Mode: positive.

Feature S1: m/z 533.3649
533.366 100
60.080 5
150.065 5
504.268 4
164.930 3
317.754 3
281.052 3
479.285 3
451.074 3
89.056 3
Ion formula probably C26H54NaO9+. Another ion of the same compound would help confirm this. Observed at 19.5 min.

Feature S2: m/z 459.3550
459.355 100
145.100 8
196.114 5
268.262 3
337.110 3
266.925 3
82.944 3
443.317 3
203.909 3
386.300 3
Fragments with one fitting formula: 145.100 C11H13+. Formula: undetermined. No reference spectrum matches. Observed at 19.6 min.

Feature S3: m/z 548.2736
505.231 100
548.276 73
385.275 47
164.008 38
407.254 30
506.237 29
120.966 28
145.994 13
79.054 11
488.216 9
Tentatively the lipid LPE 22:6 (C27H44NO7P, [M+Na]+). Observed at 19.7 min.
Fragment ions: m/z 79.054 C6H7+; m/z 164.008 C2H8NNaO4P+; m/z 385.275 C25H37O3+; m/z 407.254 C25H36NaO3+; m/z 488.216 C24H36NNaO6P+ (C3H8O lost); m/z 505.231 C25H39NaO7P+ (C2H5N lost); m/z 548.276 precursor

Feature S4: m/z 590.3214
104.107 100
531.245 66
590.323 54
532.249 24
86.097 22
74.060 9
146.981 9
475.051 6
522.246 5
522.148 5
Tentatively the lipid LPC 22:6 (C30H50NO7P, [M+Na]+). Observed at 19.8 min.
Fragment ions: m/z 74.060 C3H8NO+; m/z 86.097 C5H12N+; m/z 104.107 C5H14NO+; m/z 146.981 C2H5NaO4P+; m/z 531.245 C27H41NaO7P+ (C3H9N lost); m/z 590.323 precursor

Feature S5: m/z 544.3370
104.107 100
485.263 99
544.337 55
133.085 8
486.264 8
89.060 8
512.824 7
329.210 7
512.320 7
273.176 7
Likely formula C26H52NO7P ([M+Na]+, ion C26H52NNaO7P+). Likely class: Glycerophospholipids. Observed at 20.5 min.
Fragment ions: m/z 104.107 C5H14NO+; m/z 329.210 C14H34O6P+; m/z 485.263 C23H43NaO7P+ (C3H9N lost); m/z 544.337 precursor

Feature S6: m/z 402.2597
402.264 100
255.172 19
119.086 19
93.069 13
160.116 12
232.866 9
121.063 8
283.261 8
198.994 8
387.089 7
Fragments with one fitting formula: 119.086 C9H11+. Formula: undetermined. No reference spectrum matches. Observed at 20.6 min.

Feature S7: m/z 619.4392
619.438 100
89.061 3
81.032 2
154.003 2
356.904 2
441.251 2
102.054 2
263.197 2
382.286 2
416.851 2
Ion formula probably C31H64NaO10+. Another ion of the same compound would help confirm this. Observed at 21.0 min.

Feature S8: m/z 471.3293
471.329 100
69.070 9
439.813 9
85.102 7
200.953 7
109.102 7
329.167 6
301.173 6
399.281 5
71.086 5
Fragments with one fitting formula: 85.102 C6H13+, 71.086 C5H11+, 69.070 C5H9+. Formula: undetermined. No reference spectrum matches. Observed at 21.0 min.

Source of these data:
Organism: Homo sapiens
Instrument: 6540 Q-TOF LC/MS
Sample: treatment: unstimulated control; time: 16 h; material: MAIT cells (CD161+ TCR Va7.2+), intracellular extract
Dataset: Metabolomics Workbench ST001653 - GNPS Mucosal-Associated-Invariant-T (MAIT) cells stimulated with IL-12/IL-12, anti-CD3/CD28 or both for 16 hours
